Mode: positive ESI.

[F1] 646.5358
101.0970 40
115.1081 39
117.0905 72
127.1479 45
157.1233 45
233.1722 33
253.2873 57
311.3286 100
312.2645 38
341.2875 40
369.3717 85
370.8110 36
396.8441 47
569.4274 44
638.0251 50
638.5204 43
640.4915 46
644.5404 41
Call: Fragments with one fitting formula: 157.1233 C9H17O2+, 127.1479 C9H19+, 101.0970 C6H13O+. Elutes at 570 s.

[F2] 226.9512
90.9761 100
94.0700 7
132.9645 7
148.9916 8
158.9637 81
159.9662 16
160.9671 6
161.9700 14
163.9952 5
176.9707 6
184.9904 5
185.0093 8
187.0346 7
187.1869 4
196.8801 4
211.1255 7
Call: Likely inorganic or metal-containing ion. Elutes at 596 s.

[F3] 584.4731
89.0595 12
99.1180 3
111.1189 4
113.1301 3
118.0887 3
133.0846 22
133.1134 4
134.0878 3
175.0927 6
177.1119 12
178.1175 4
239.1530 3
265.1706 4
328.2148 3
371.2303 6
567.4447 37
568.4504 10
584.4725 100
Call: Likely formula C30H62O9 ([M+NH4]+, ion C30H66NO9+). Elutes at 451 s.
Assigned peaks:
89.0595 = C4H9O2+
99.1180 = C7H15+
133.0846 = C6H13O3+
177.1119 = C8H17O4+
371.2303 = C16H35O9+
567.4447 = C30H63O9+ (loss of NH3)
584.4725 = precursor
Possible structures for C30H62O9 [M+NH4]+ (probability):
CCCCCCCCCCCCCCOCCOCCOCCOCCOCCOCCOCCOCCO: 48%
not listed: 52%

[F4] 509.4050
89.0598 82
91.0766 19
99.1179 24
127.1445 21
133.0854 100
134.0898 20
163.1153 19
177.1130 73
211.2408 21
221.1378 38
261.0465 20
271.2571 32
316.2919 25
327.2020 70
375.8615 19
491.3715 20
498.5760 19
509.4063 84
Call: Ion formula probably C27H57O8+. Elutes at 433 s.

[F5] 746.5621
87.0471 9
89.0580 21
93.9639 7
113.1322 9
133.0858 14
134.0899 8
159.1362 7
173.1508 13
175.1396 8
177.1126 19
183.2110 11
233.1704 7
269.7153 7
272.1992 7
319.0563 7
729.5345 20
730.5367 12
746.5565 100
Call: Ion formula probably C37H80NO13+. Elutes at 430 s.

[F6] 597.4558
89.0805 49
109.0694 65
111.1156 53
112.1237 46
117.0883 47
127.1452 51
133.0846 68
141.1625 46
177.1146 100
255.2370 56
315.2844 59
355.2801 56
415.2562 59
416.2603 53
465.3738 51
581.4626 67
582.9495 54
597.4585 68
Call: Ion formula probably C31H65O10+. A better scan would help confirm this. Elutes at 433 s.

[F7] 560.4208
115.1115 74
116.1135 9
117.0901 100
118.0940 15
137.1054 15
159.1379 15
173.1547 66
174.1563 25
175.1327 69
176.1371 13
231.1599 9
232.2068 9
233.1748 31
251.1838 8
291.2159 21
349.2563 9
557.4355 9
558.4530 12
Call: Ranked ion formulas (unconfirmed): C30H58NO8+ (69% of fragment height). Fragments with one fitting formula: 173.1547 C10H21O2+. Elutes at 536 s.

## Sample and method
Organism or sample type: Homo sapiens
Instrument: maXis
Method: C18 positive ESI, maXis Q-TOF
Material: skin swab, Armpit
Clinical group: healthy
Time: week 8
Treatment: personal products resumed
Project: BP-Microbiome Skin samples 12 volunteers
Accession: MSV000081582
